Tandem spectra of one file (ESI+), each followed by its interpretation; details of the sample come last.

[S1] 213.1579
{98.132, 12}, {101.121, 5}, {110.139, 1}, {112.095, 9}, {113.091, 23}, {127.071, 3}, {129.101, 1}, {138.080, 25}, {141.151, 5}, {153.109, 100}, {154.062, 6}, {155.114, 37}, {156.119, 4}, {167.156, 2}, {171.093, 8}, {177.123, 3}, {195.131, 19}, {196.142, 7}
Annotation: Tentative composition C11H21N2O2+. Much of the strong signal is not assigned to this ion. Retention time: 81.8 min.

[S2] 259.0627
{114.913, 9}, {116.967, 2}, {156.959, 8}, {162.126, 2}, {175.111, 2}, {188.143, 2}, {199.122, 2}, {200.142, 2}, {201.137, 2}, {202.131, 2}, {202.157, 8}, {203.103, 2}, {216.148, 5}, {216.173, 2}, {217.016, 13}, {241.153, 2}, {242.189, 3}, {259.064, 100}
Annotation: Losses from the precursor: C3H6 to 217.016. Retention time: 81.2 min.

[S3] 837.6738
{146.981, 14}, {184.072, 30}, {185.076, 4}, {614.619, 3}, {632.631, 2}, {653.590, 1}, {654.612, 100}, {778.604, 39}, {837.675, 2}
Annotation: Likely the lipid SM 42:1;O2 (C47H95N2O6P, [M+Na]+). Confidence 0.81. Retention time: 80.9 min.
Assigned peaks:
837.675: C47H95N2NaO6P+ (precursor)
778.604: C44H86NNaO6P+ (C3H9N lost)
146.981: C2H5NaO4P+

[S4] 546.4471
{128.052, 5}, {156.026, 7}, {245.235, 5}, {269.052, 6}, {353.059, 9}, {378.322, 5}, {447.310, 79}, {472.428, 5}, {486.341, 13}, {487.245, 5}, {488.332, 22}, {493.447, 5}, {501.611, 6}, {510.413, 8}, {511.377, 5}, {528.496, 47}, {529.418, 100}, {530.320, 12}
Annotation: Tentative composition C34H60NO4+. Much of the strong signal is not assigned to this ion. Retention time: 80.8 min.

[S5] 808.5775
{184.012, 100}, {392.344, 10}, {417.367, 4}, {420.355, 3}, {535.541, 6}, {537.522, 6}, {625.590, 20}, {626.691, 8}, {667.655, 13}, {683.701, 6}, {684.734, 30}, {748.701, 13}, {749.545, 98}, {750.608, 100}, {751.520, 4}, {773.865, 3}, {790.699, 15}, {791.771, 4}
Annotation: Tentative composition C46H83NO8P+. Confidence 0.56. Retention time: 81.0 min.
Assigned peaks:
749.545: C44H78O7P+ (C2H5NO lost)
625.590: C43H77O2+
537.522: C35H69O3+
535.541: C36H71O2+

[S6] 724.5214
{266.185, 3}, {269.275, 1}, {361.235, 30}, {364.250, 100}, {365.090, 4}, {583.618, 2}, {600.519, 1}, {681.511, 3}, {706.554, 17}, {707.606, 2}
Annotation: Tentative composition C41H75NO7P+. Confidence 0.60. Retention time: 80.7 min.
Assigned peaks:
361.235: C22H33O4+

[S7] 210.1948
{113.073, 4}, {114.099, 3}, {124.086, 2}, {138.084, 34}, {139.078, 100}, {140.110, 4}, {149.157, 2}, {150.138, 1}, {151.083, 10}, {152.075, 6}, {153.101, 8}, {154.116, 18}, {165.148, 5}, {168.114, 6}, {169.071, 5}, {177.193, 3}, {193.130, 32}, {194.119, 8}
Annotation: The ion is C12H24N3+. This scan alone may not settle the call. Much of the strong signal is not assigned to this ion. Retention time: 81.5 min.

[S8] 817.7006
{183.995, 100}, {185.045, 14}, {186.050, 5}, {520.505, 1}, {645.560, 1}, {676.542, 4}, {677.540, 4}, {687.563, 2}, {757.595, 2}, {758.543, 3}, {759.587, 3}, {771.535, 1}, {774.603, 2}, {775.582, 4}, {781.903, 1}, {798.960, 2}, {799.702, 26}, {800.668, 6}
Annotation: Tentative composition C47H96N2O6P+. What was isolated is the M+2 isotope of that ion. Retention time: 81.3 min.

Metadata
Species: Mus musculus
This injection: method: LC-MS/MS lipidomics, HSS T3 column, Velos Orbitrap, positive mode; material: lung; strain: C57BL/6J
Data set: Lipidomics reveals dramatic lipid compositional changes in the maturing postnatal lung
Tags: lipidomics, metabolomics, lung, development, proteomics
